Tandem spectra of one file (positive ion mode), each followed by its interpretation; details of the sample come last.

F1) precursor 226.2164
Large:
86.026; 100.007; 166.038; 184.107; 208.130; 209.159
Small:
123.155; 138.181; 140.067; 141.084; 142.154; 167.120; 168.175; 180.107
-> Ion formula C14H28NO+; adduct and structure open. This scan alone may not settle the call. Much of the strong signal is not assigned to this ion. Observed at 4529 s.

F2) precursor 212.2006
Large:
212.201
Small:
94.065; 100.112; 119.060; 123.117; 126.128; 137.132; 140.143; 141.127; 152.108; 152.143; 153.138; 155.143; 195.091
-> Main product ions: 152.143 C10H18N+, 100.112 C6H14N+. Ion C13H26NO+, likely [M+H]+ of C13H25NO; structure open. (p = 0.75). Observed at 4532 s.

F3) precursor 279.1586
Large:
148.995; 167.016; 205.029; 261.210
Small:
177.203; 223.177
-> Ion formula C16H23O4+; adduct and structure open. This scan alone may not settle the call. Much of the strong signal is not assigned to this ion. Observed at 4534 s.

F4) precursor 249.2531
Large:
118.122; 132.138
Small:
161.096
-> Fragments with one fitting formula: 132.138 C7H18NO+, 118.122 C6H16NO+. Formula: undetermined. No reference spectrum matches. Observed at 4540 s.

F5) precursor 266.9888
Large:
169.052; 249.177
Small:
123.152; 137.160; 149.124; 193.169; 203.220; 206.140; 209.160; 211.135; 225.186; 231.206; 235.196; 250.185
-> Reads as inorganic or metal-containing ion. This scan alone may not settle the call. (p = 0.78). Observed at 4549 s.

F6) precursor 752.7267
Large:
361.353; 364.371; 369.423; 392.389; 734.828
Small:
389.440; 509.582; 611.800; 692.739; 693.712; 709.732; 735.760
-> Best ion formula, uncertain: C51H94NO2+. Much of the strong signal is not assigned to this ion. Observed at 4558 s.

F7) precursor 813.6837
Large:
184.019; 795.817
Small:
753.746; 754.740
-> Best ion formula, uncertain: C47H94N2O6P+. This scan alone may not settle the call. Observed at 4560 s.

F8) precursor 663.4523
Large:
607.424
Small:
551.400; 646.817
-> [M+H]+ of C42H63O4P, probably Tris(2,4-di-tert-butylphenyl)phosphate, CC(C)(C)c1ccc(OP(=O)(Oc2ccc(C(C)(C)C)cc2C(C)(C)C)Oc2ccc(C(C)(C)C)cc2C(C)(C)C)c(C(C)(C)C)c1. This scan alone may not settle the call. (p = 0.74). Observed at 4565 s.
Candidates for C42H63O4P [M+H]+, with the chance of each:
  74% Tris(2,4-di-tert-butylphenyl)phosphate, CC(C)(C)c1ccc(OP(=O)(Oc2ccc(C(C)(C)C)cc2C(C)(C)C)Oc2ccc(C(C)(C)C)cc2C(C)(C)C)c(C(C)(C)C)c1
  4% tris(3,5-ditert-butylphenyl) phosphate, CC(C)(C)c1cc(OP(=O)(Oc2cc(C(C)(C)C)cc(C(C)(C)C)c2)Oc2cc(C(C)(C)C)cc(C(C)(C)C)c2)cc(C(C)(C)C)c1
  22% not listed

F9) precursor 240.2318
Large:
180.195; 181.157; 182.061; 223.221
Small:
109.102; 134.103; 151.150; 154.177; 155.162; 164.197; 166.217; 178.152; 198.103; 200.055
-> Neutral losses: C3H9N to 181.157. Best ion formula, uncertain: C15H30NO+. This scan alone may not settle the call. Much of the strong signal is not assigned to this ion. Observed at 4567 s.

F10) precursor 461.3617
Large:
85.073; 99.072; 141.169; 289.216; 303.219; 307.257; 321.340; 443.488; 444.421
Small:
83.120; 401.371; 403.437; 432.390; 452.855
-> Best ion formula, uncertain: C29H49O4+. Much of the strong signal is not assigned to this ion. Observed at 4569 s.

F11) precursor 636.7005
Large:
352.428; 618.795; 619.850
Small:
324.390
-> Best ion formula, uncertain: C43H90NO+. Observed at 4574 s.

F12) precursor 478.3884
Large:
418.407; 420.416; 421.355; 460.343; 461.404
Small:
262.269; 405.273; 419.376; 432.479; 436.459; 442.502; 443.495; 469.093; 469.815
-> Ion formula C29H52NO4+; adduct and structure open. This scan alone may not settle the call. Much of the strong signal is not assigned to this ion. Observed at 4580 s.

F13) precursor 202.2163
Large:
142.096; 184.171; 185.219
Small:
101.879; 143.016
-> Best ion formula, uncertain: C12H28NO+. Much of the strong signal is not assigned to this ion. Observed at 4581 s.

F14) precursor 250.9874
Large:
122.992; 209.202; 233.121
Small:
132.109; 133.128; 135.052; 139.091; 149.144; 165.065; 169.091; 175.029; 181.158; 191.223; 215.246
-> Reads as inorganic or metal-containing ion. This scan alone may not settle the call. (p = 0.78). Observed at 4583 s.

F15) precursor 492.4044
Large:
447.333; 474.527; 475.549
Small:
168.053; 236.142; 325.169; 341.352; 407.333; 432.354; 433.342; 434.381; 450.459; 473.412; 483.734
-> Best ion formula, uncertain: C30H54NO4+. Observed at 4585 s.

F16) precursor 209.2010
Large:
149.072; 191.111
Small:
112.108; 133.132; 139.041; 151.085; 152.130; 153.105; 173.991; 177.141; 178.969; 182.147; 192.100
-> Ion formula C13H25N2+; adduct and structure open. This scan alone may not settle the call. Much of the strong signal is not assigned to this ion. Observed at 4587 s.

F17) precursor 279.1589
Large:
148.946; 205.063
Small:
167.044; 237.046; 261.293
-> Ion formula C16H23O4+; adduct and structure open. This scan alone may not settle the call. Much of the strong signal is not assigned to this ion. Observed at 4592 s.

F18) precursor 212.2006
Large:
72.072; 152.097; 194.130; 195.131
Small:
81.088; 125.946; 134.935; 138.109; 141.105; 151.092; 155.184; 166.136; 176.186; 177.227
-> Best ion formula, uncertain: C13H26NO+. Much of the strong signal is not assigned to this ion. Observed at 4593 s.

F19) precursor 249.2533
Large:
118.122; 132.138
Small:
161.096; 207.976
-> Fragments with one fitting formula: 132.138 C7H18NO+, 118.122 C6H16NO+. Formula: undetermined. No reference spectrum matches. Observed at 4596 s.

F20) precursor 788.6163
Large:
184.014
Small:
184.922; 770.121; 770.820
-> Best ion formula, uncertain: C44H87NO8P+. This scan alone may not settle the call. (p = 0.75). Observed at 4599 s.

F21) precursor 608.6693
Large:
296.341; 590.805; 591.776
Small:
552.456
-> Reads as inorganic or metal-containing ion. (p = 0.80). Observed at 4608 s.

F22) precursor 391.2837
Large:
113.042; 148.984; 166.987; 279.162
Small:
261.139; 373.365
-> Best ion formula, uncertain: C24H39O4+. This scan alone may not settle the call. Much of the strong signal is not assigned to this ion. Observed at 4616 s.

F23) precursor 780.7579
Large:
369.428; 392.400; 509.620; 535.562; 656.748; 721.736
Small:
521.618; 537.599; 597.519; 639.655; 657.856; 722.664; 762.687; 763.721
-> Best ion formula, uncertain: C53H98NO2+. Much of the strong signal is not assigned to this ion. Observed at 4618 s.

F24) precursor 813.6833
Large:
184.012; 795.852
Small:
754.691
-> Ion C47H94N2O6P+, likely [M+H]+ of C47H93N2O6P; structure open. Likely class: Sphingolipids. This scan alone may not settle the call. (p = 0.79). Observed at 4621 s.

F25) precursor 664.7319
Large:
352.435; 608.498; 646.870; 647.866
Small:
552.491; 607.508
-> Reads as inorganic or metal-containing ion. This scan alone may not settle the call. (p = 0.78). Observed at 4625 s.

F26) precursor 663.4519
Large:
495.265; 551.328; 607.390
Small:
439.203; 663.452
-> Neutral losses: C4H8 to 607.390. Peaks explained: 551.328 C34H48O4P+, 495.265 C30H40O4P+. [M+H]+ of C42H63O4P, probably Tris(2,4-di-tert-butylphenyl)phosphate, CC(C)(C)c1ccc(OP(=O)(Oc2ccc(C(C)(C)C)cc2C(C)(C)C)Oc2ccc(C(C)(C)C)cc2C(C)(C)C)c(C(C)(C)C)c1. Likely class: Organic phosphoric acids and derivatives. (p = 0.80). Observed at 4625 s.
Candidates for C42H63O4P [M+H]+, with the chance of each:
  80% Tris(2,4-di-tert-butylphenyl)phosphate, CC(C)(C)c1ccc(OP(=O)(Oc2ccc(C(C)(C)C)cc2C(C)(C)C)Oc2ccc(C(C)(C)C)cc2C(C)(C)C)c(C(C)(C)C)c1
  4% tris(3,5-ditert-butylphenyl) phosphate, CC(C)(C)c1cc(OP(=O)(Oc2cc(C(C)(C)C)cc(C(C)(C)C)c2)Oc2cc(C(C)(C)C)cc(C(C)(C)C)c2)cc(C(C)(C)C)c1
  16% not listed

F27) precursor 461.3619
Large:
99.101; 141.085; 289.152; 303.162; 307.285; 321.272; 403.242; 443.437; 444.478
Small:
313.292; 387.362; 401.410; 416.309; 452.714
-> Best ion formula, uncertain: C29H49O4+. This scan alone may not settle the call. Much of the strong signal is not assigned to this ion. Observed at 4631 s.

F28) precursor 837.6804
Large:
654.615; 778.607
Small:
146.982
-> Neutral losses: C3H9N to 778.607. Assigned ions: 778.607 C44H86NNaO6P+, 146.982 C2H5NaO4P+. Likely the lipid SM 42:1;O2 (C47H95N2O6P, [M+Na]+). (p = 0.83). Observed at 4635 s.

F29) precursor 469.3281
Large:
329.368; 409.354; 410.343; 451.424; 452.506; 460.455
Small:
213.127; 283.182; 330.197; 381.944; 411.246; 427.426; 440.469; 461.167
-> Best ion formula, uncertain: C28H46NaO4+. This scan alone may not settle the call. Observed at 4637 s.

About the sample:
Source: Homo sapiens
Mass spectrometer: LTQ Orbitrap Velos
Treatment: icMERS-CoV infection
Material: primary lung fibroblasts
Method: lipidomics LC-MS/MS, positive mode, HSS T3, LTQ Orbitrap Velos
Time: 48 h
Title: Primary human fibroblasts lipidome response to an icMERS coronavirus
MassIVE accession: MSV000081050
